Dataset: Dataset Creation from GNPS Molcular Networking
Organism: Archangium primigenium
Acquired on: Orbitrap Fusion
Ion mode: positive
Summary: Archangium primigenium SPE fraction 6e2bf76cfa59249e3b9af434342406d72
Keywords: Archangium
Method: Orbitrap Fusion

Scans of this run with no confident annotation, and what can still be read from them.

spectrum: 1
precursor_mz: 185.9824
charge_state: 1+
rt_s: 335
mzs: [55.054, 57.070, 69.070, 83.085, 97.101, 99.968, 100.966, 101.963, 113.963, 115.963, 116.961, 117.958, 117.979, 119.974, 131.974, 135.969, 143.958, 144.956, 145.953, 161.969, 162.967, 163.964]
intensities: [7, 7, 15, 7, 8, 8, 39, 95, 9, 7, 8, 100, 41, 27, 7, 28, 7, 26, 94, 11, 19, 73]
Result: Reads as inorganic or metal-containing ion.

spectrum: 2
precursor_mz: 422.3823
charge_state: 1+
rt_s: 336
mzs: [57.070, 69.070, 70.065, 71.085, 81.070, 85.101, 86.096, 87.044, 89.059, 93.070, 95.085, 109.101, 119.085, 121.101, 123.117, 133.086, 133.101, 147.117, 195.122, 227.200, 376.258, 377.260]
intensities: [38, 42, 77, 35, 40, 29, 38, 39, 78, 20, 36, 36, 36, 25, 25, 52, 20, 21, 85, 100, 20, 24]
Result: Tentative composition C23H52NO5+. The call may need more than this one scan.
Fragment ions: m/z 227.200 C14H27O2+ loss of C9H25NO3; m/z 195.122 C8H19O5+; m/z 147.117 C11H15+; m/z 133.101 C10H13+; m/z 123.117 C9H15+; m/z 121.101 C9H13+; m/z 119.085 C9H11+; m/z 109.101 C8H13+; m/z 95.085 C7H11+; m/z 93.070 C7H9+; m/z 87.044 C4H7O2+; m/z 85.101 C6H13+; m/z 81.070 C6H9+; m/z 71.085 C5H11+; m/z 69.070 C5H9+; m/z 57.070 C4H9+

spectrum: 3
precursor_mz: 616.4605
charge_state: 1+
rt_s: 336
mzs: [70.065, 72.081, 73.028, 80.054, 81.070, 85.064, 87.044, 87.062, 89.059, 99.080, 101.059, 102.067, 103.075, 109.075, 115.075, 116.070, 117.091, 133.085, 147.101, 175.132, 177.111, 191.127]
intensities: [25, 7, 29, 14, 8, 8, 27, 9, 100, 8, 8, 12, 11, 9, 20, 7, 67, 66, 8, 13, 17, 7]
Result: Tentative composition C30H66NO11+.
Fragment ions: m/z 191.127 C9H19O4+; m/z 177.111 C8H17O4+; m/z 175.132 C9H19O3+; m/z 147.101 C7H15O3+; m/z 133.085 C6H13O3+; m/z 117.091 C6H13O2+; m/z 115.075 C6H11O2+; m/z 103.075 C5H11O2+; m/z 101.059 C5H9O2+; m/z 99.080 C6H11O+; m/z 89.059 C4H9O2+; m/z 87.044 C4H7O2+; m/z 85.064 C5H9O+; m/z 81.070 C6H9+; m/z 73.028 C3H5O2+

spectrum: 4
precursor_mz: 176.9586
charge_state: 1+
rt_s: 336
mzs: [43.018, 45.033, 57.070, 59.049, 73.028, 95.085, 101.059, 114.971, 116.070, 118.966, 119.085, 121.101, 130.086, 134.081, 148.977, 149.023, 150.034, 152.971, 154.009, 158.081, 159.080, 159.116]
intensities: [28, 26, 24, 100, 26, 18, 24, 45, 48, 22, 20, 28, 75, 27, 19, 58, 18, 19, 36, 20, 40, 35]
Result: Not annotated.

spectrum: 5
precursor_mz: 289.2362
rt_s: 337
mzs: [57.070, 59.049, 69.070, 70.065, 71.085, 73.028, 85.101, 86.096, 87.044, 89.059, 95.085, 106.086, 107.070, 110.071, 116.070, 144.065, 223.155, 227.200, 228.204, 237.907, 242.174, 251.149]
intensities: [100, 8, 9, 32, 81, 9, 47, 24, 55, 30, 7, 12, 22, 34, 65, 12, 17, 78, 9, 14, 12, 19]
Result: Low-mass fragments fit 110.071 C5H8N3+, 107.070 C4H11O3+, 89.059 C4H9O2+, 87.044 C4H7O2+, 86.096 C5H12N+, 85.101 C6H13+, 73.028 C3H5O2+, 71.085 C5H11+, 70.065 C4H8N+, 69.070 C5H9+, 59.049 C3H7O+, 57.070 C4H9+. Commonly read as 110.071 (histidine immonium), 89.059 (polyethylene glycol unit), 86.096 (leucine or isoleucine immonium), though other structures fit.

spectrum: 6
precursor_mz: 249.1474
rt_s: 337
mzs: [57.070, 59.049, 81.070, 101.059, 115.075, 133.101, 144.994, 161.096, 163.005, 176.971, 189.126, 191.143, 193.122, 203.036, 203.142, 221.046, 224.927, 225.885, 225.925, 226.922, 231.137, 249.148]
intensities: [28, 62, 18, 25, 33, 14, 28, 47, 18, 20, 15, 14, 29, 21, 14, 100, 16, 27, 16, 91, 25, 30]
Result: C15H21O3+; most likely C15H20O3 as [M+H]+. No structure assigned.
Fragment ions: m/z 249.148 precursor; m/z 231.137 C15H19O2+ loss of H2O; m/z 203.142 C14H19O+ loss of CH2O2; m/z 193.122 C12H17O2+ loss of C3H4O; m/z 191.143 C13H19O+ loss of C2H2O2; m/z 189.126 C13H17O+ loss of C2H4O2; m/z 161.096 C11H13O+ loss of C4H8O2; m/z 133.101 C10H13+ loss of C5H8O3; m/z 115.075 C6H11O2+ loss of C9H10O; m/z 101.059 C5H9O2+ loss of C10H12O; m/z 81.070 C6H9+ loss of C9H12O3; m/z 59.049 C3H7O+ loss of C12H14O2; m/z 57.070 C4H9+ loss of C11H12O3

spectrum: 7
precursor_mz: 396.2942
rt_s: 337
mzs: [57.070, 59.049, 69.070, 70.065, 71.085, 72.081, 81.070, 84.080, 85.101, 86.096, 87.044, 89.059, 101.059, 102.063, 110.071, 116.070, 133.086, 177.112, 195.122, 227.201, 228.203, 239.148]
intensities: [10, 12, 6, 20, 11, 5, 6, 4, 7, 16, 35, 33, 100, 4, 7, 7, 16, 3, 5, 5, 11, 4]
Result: C19H42NO7+; most likely C19H38O7 as [M+NH4]+. No structure assigned.
Fragment ions: m/z 195.122 C8H19O5+; m/z 133.086 C6H13O3+; m/z 101.059 C5H9O2+; m/z 89.059 C4H9O2+; m/z 87.044 C4H7O2+; m/z 85.101 C6H13+; m/z 81.070 C6H9+; m/z 71.085 C5H11+; m/z 69.070 C5H9+; m/z 59.049 C3H7O+; m/z 57.070 C4H9+

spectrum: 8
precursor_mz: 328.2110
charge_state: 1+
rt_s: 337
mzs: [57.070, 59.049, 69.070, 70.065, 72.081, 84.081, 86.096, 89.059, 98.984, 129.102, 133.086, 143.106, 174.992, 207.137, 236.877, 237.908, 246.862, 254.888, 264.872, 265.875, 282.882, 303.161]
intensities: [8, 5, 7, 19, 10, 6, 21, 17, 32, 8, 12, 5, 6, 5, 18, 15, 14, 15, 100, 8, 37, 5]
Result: Low-mass fragments fit 143.106 C8H15O2+, 133.086 C6H13O3+, 129.102 C6H13N2O+, 89.059 C4H9O2+, 86.096 C5H12N+, 84.081 C5H10N+, 72.081 C4H10N+, 70.065 C4H8N+, 69.070 C5H9+, 59.049 C3H7O+, 57.070 C4H9+. Commonly read as 89.059 (polyethylene glycol unit), 86.096 (leucine or isoleucine immonium), 70.065 (proline immonium), though other structures fit.
